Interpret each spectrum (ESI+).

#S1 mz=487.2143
strong (>30%): 487.213 [C21H36NaO11+ precursor]
medium (5-30%): 185.042 [C6H10NaO5+] 325.031
weak (<5%): 127.039 [C6H7O3+] 324.024 335.094 [C11H20NaO10+]
Annotation: Ion formula probably C21H36NaO11+. A better scan would help confirm this. (p = 0.89). RT 271 s.
Ranked candidates for C21H36O11 [M+Na]+: C=CC(C)(CCC=C(C)CO)OC1OC(COC2OCC(O)C(O)C2O)C(O)C(O)C1O, p=11%; C=CC(C)(CCC=C(C)CO)OC1OC(COC2OCC(O)(CO)C2O)C(O)C(O)C1O, p=3%; other, p=86%

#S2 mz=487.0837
strong (>30%): 487.085 [C21H20NaO12+ precursor]
medium (5-30%): 185.042 [C6H10NaO5+] 325.031 [C15H10NaO7+]
weak (<5%): 137.023 [C7H5O3+] 324.022 [C15H9NaO7+•] 335.094
Annotation: Tentatively Hyperoside, O=c1c(OC2OC(CO)C(O)C(O)C2O)c(-c2ccc(O)c(O)c2)oc2cc(O)cc(O)c12 or a related isomer (C21H20O12, [M+Na]+). Class: Flavonoids. (p = 0.65). RT 274 s.
Ranked candidates for C21H20O12 [M+Na]+: Hyperoside, O=c1c(OC2OC(CO)C(O)C(O)C2O)c(-c2ccc(O)c(O)c2)oc2cc(O)cc(O)c12, p=65%; Isoquercitroside, O=c1c(OC2OC(C(O)CO)C(O)C2O)c(-c2ccc(O)c(O)c2)oc2cc(O)cc(O)c12, p=8%; other, p=27%

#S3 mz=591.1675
strong (>30%): 429.115 [C20H22NaO9+] 591.167 [C26H32NaO14+ precursor]
medium (5-30%): 249.036 [C10H10NaO6+] 411.089 [C16H20NaO11+] 428.107 [C20H21NaO9+•]
weak (<5%): 66.909 148.977 202.060 [C10H11NaO3+•] 241.736 248.030 403.855 413.083 [C19H18NaO9+] 574.965
Annotation: Ion formula probably C26H32NaO14+. (p = 0.81). RT 275 s.

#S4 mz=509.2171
strong (>30%): 137.059 [C8H9O2+] 151.075 [C9H11O2+] 161.060 [C10H9O2+] 189.091 [C12H13O2+] 195.101 [C11H15O3+] 207.101 [C12H15O3+]
medium (5-30%): 149.060 [C9H9O2+] 163.076 [C10H11O2+] 165.091 [C10H13O2+] 167.070 [C9H11O3+] 175.075 [C11H11O2+] 177.091 [C11H13O2+] 265.085 [C17H13O3+] 277.086 [C18H13O3+] 279.101 [C18H15O3+] 283.094 285.111 [C17H17O4+] 297.110 [C18H17O4+] 299.127 [C18H19O4+] 309.110 [C19H17O4+] 311.127 [C19H19O4+] 317.139 [C18H21O5+] 323.127 [C20H19O4+] 337.140 341.138 [C20H21O5+] 355.153 [C21H23O5+] 367.153 [C22H23O5+] 479.202
Annotation: C29H33O8+; most likely C29H32O8 as [M+H]+. No structure assigned. (p = 0.85). RT 279 s.

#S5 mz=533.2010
strong (>30%): 167.070 [C9H11O3+] 175.075 [C11H11O2+] 353.138 [C21H21O5+]
medium (5-30%): 85.029 [C4H5O2+] 97.029 [C5H5O2+] 107.050 [C7H7O+] 127.039 [C6H7O3+] 161.059 [C10H9O2+] 187.075 [C12H11O2+] 191.070 [C11H11O3+] 193.086 [C11H13O3+] 199.075 [C13H11O2+] 281.117 [C18H17O3+] 289.086 [C19H13O3+] 293.115 309.111 [C19H17O4+] 321.111 [C20H17O4+] 341.138 [C20H21O5+] 371.149 [C21H23O6+]
weak (<5%): 69.034 172.039 233.096 261.090 [C18H13O2+] 287.055 325.143 [C20H21O4+] 326.113 338.113 339.123
Annotation: Tentatively COc1cc(C2Oc3c(OC)cc(C=CCO)cc3C2COC2OC(CO)C(O)C(O)C2O)cc(OC)c1O or a related isomer (C27H34O12, [M+H-H2O]+). Class: 2-arylbenzofuran flavonoids. (p = 0.52). RT 281 s.

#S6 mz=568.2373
strong (>30%): 137.059 [C8H9O2+] 175.075 [C11H11O2+] 205.086 [C12H13O3+] 235.096 [C13H15O4+]
medium (5-30%): 85.029 [C4H5O2+] 145.049 [C6H9O4+] 161.060 [C10H9O2+] 163.075 [C10H11O2+] 167.070 [C9H11O3+] 173.060 [C11H9O2+] 177.091 [C11H13O2+] 180.086 [C6H14NO5+] 187.075 [C12H11O2+] 189.091 [C12H13O2+] 203.069 [C12H11O3+] 217.085 [C13H13O3+] 219.102 [C13H15O3+] 221.116 [C13H17O3+] 247.096 [C14H15O4+] 265.107 [C14H17O5+] 300.098 [C17H16O5+•] 309.109 321.111 331.153 [C19H23O5+] 341.137 [C20H21O5+] 353.138 371.147 [C21H23O6+]
weak (<5%): 301.106 [C17H17O5+]
Annotation: Tentatively Isoeucommin A, COc1cc(C2OCC3C(c4cc(OC)c(O)c(OC)c4)OCC23)ccc1OC1OC(CO)C(O)C(O)C1O or a related isomer (C27H34O12, [M+NH4]+). Class: Lignan glycosides. (p = 0.52). RT 283 s.
Ranked candidates for C27H34O12 [M+NH4]+: Isoeucommin A, COc1cc(C2OCC3C(c4cc(OC)c(O)c(OC)c4)OCC23)ccc1OC1OC(CO)C(O)C(O)C1O, p=26%; Eucommin A, COc1cc(C2OCC3C(c4cc(OC)c(OC5OC(CO)C(O)C(O)C5O)c(OC)c4)OCC23)ccc1O, p=11%; other, p=63%

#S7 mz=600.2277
strong (>30%): 153.018 [C7H5O4+] 299.076 [C13H15O8+]
medium (5-30%): 83.050 [C5H7O+] 111.044 [C6H7O2+] 129.055 [C6H9O3+] 197.008 [C8H5O6+] 221.044 [C11H9O5+] 223.023 [C10H7O6+] 245.044 [C13H9O5+] 263.055 [C13H11O6+]
weak (<5%): 69.034 171.029 281.065 [C13H13O7+]
Annotation: C27H38NO14+; most likely C27H34O14 as [M+NH4]+. No structure assigned. Class: Benzene and substituted derivatives. (p = 0.88). RT 286 s.

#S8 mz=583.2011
strong (>30%): 153.018 [C7H5O4+] 299.076 [C13H15O8+]
medium (5-30%): 69.034 [C4H5O+] 83.050 [C5H7O+] 111.044 [C6H7O2+] 197.008 [C8H5O6+] 221.044 [C11H9O5+] 223.023 [C10H7O6+] 263.054 [C13H11O6+]
weak (<5%): 85.029 127.039 129.055 [C6H9O3+] 171.029 245.045 405.222 583.197 [C27H35O14+ precursor]
Annotation: C27H35O14+; most likely C27H34O14 as [M+H]+. No structure assigned. Class: Benzene and substituted derivatives. (p = 0.87). RT 286 s.
Ranked candidates for C27H34O14 [M+H]+: CC1OC(OCC2OC(OCCc3ccccc3)C(O)C(O)C2O)C(O)C(O)C1OC(=O)c1cc(O)c(O)c(O)c1 (in silico), p=8%; CC1OC(OCC2OC(OCCc3ccccc3)C(O)C(O)C2O)C(OC(=O)c2cc(O)c(O)c(O)c2)C(O)C1O (in silico), p=7%; other, p=85%

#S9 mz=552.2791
strong (>30%): 331.154 [C19H23O5+]
medium (5-30%): 71.050 [C4H7O+] 85.029 [C4H5O2+] 90.062 137.060 [C8H9O2+] 150.810 151.075 [C9H11O2+] 163.074 167.070 [C9H11O3+] 177.091 [C11H13O2+] 189.091 [C12H13O2+] 192.123 [C8H18NO4+] 208.877 285.114 287.128 [C17H19O4+] 313.143 [C19H21O4+] 372.151 379.308 380.776 452.880
Annotation: Ion formula probably C28H42NO10+. (p = 0.77). RT 288 s.

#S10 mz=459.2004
strong (>30%): 137.060 [C8H9O2+]
medium (5-30%): 73.029 [C3H5O2+] 151.075 [C9H11O2+] 163.075 [C10H11O2+] 175.075 [C11H11O2+] 177.054 [C10H9O3+] 177.091 [C11H13O2+] 189.091 [C12H13O2+] 191.070 [C11H11O3+] 195.101 [C11H15O3+] 201.091 [C13H13O2+] 203.070 [C12H11O3+] 217.085 [C13H13O3+] 219.101 [C13H15O3+] 233.117 [C14H17O3+] 235.096 [C13H15O4+] 261.112 [C15H17O4+] 305.114 309.111 [C19H17O4+] 311.127 [C19H19O4+] 323.127 [C20H19O4+] 335.126 337.143 [C21H21O4+] 343.154 [C20H23O5+] 355.154 [C21H23O5+] 367.153 [C22H23O5+] 423.180 [C25H27O6+]
weak (<5%): 349.143 [C22H21O4+]
Annotation: Ion formula probably C25H31O8+. (p = 0.86). RT 288 s.

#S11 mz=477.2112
strong (>30%): 85.029 [C4H5O2+] 137.060 [C8H9O2+] 151.075 [C9H11O2+]
medium (5-30%): 71.050 [C4H7O+] 129.054 [C6H9O3+] 163.075 [C10H11O2+] 175.075 [C11H11O2+] 177.054 [C10H9O3+] 189.091 [C12H13O2+] 191.070 [C11H11O3+] 195.101 [C11H15O3+] 203.070 [C12H11O3+] 203.106 [C13H15O2+] 217.085 [C13H13O3+] 219.102 [C13H15O3+] 255.100 287.127 [C17H19O4+] 299.128 [C18H19O4+] 305.117 309.111 311.127 [C19H19O4+] 313.143 [C19H21O4+] 331.156 335.127 343.153 [C20H23O5+] 355.153 [C21H23O5+] 367.153 [C22H23O5+] 385.161
Annotation: C25H33O9+; most likely C25H32O9 as [M+H]+. No structure assigned. (p = 0.85). RT 289 s.

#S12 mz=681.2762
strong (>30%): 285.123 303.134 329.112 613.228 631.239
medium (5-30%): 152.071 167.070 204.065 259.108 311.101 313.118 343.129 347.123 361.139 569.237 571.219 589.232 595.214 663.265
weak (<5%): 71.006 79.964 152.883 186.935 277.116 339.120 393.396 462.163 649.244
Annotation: Ion formula probably C31H46NaO15+. Another ion of the same compound would help confirm this. RT 291 s.

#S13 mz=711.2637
strong (>30%): 167.070 [C9H11O3+] 175.075 [C11H11O2+] 193.086 [C11H13O3+] 319.095 [C20H15O4+] 321.111 [C20H17O4+] 339.122 [C20H19O5+] 351.121 [C21H19O5+]
medium (5-30%): 122.946 137.060 [C8H9O2+] 147.044 [C9H7O2+] 151.075 [C9H11O2+] 153.054 [C8H9O3+] 161.059 [C10H9O2+] 163.075 [C10H11O2+] 179.070 [C10H11O3+] 187.075 [C12H11O2+] 191.069 [C11H11O3+] 199.075 [C13H11O2+] 307.095 [C19H15O4+] 311.128 [C19H19O4+] 337.106 [C20H17O5+] 340.130 [C20H20O5+•] 341.138 [C20H21O5+] 352.131 [C21H20O5+•] 353.138 [C21H21O5+] 365.136 654.475 673.969
Annotation: Ion formula probably C37H43O14+. (p = 0.88). RT 293 s.

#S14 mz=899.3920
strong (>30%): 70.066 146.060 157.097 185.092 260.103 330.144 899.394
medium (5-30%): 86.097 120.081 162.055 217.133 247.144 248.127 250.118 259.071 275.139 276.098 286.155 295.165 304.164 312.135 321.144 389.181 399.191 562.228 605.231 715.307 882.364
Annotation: Low-mass fragments fit 120.081 C8H10N+, 86.097 C5H12N+, 70.066 C4H8N+. No formula scored well. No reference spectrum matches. RT 296 s.

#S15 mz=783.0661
strong (>30%): 277.034 [C13H9O7+] 303.013 337.019 [C14H9O10+]
medium (5-30%): 69.034 [C4H5O+] 81.034 [C5H5O+] 109.029 [C6H5O2+] 127.039 [C6H7O3+] 219.028 [C11H7O5+] 235.024 [C11H7O6+] 319.007 463.047 783.069 [C34H23O22+ precursor]
weak (<5%): 85.029 106.144 143.982 263.017 265.104 267.111 273.001 275.017 276.027 290.355 291.012 407.025 417.031 537.486 673.995
Annotation: C34H23O22+; most likely C34H22O22 as [M+H]+. No structure assigned. Class: Tannins. (p = 0.72). RT 298 s.

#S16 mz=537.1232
strong (>30%): 81.034 [C5H5O+] 109.029 [C6H5O2+] 235.023 [C11H7O6+] 537.123 [C24H25O14+ precursor]
medium (5-30%): 69.034 [C4H5O+] 85.029 [C4H5O2+] 99.044 [C5H7O2+] 127.039 [C6H7O3+] 219.028 [C11H7O5+] 245.008 263.018 [C12H7O7+] 273.003 291.014 [C13H7O8+] 319.008 393.081 [C18H17O10+] 445.039 463.043
weak (<5%): 137.060 [C8H9O2+] 153.018 [C7H5O4+] 275.017 [C13H7O7+] 299.060 300.064 300.997 303.012 361.019 375.069 [C18H15O9+] 375.214 519.115
Annotation: Ion formula probably C24H25O14+. (p = 0.81). RT 299 s.

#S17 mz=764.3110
strong (>30%): 151.039 [C8H7O3+] 191.070 [C11H11O3+] 387.143 [C21H23O7+]
medium (5-30%): 137.059 [C8H9O2+] 167.070 [C9H11O3+] 179.070 [C10H11O3+] 181.050 [C9H9O4+] 203.070 [C12H11O3+] 205.086 [C12H13O3+] 209.080 [C11H13O4+] 233.080 [C13H13O4+] 235.096 [C13H15O4+] 263.091 [C14H15O5+] 327.121 [C19H19O5+] 337.106 [C20H17O5+] 355.117 [C20H19O6+] 369.132 [C21H21O6+]
weak (<5%): 131.049 [C9H7O+] 163.075 [C10H11O2+] 175.075 [C11H11O2+] 187.075 219.101 309.110 339.123 [C20H19O5+] 341.137 351.122 [C21H19O5+] 359.149 517.187
Annotation: Tentatively COc1cc(C2OC(c3cc(OC)c(OC(CO)C(O)c4ccc(OC5OC(CO)C(O)C(O)C5O)c(OC)c4)c(OC)c3)C3COCC23)ccc1O or a related isomer (C37H46O16, [M+NH4]+). Class: Lignan glycosides. (p = 0.52). RT 300 s.

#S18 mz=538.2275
strong (>30%): 137.060 [C8H9O2+] 341.138 [C20H21O5+] 359.148 [C20H23O6+]
medium (5-30%): 109.029 [C6H5O2+] 145.049 [C6H9O4+] 163.076 [C10H11O2+] 223.096 [C12H15O4+] 291.102 [C19H15O3+] 323.127
weak (<5%): 81.034 [C5H5O+] 85.029 [C4H5O2+] 110.032 127.039 131.050 235.023 292.017 305.116 309.113 320.011 446.045 464.055
Annotation: Tentatively Matairesinoside, COc1cc(CC2COC(=O)C2Cc2ccc(OC3OC(CO)C(O)C(O)C3O)c(OC)c2)ccc1O or a related isomer (C26H32O11, [M+NH4]+). Class: Lignan glycosides. (p = 0.52). RT 300 s.
Ranked candidates for C26H32O11 [M+NH4]+: Matairesinoside, COc1cc(CC2COC(=O)C2Cc2ccc(OC3OC(CO)C(O)C(O)C3O)c(OC)c2)ccc1O, p=52%; Styraxlignolide d, COc1cc(CC2C(=O)OCC2Cc2ccc(OC3OC(CO)C(O)C(O)C3O)c(OC)c2)ccc1O, p=8%; other, p=40%

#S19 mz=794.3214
strong (>30%): 181.049 [C9H9O4+] 191.070 [C11H11O3+] 209.081 [C11H13O4+] 263.091 [C14H15O5+] 417.153 [C22H25O8+]
medium (5-30%): 137.060 [C8H9O2+] 149.059 [C9H9O2+] 151.039 [C8H7O3+] 167.070 [C9H11O3+] 177.055 [C10H9O3+] 179.069 [C10H11O3+] 181.086 [C10H13O3+] 193.085 [C11H13O3+] 205.085 [C12H13O3+] 219.102 [C13H15O3+] 233.082 [C13H13O4+] 235.096 [C13H15O4+] 267.101 [C17H15O3+] 325.104 357.132 [C20H21O6+] 369.132 [C21H21O6+] 385.128 [C21H21O7+] 387.144 [C21H23O7+] 399.144 [C22H23O7+] 756.526
weak (<5%): 250.905 358.909 701.336
Annotation: Tentatively COc1cc(C(O)C(CO)Oc2c(OC)cc(C3OC(c4cc(OC)c(O)c(OC)c4)C4COCC34)cc2OC)ccc1OC1OC(CO)C(O)C(O)C1O or a related isomer (C38H48O17, [M+NH4]+). Class: Lignan glycosides. (p = 0.52). RT 303 s.

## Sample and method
Organism or sample type: Acer saccharum
MS platform: Orbitrap Fusion
Run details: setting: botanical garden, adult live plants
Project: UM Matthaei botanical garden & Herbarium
Keywords: Plant peptides
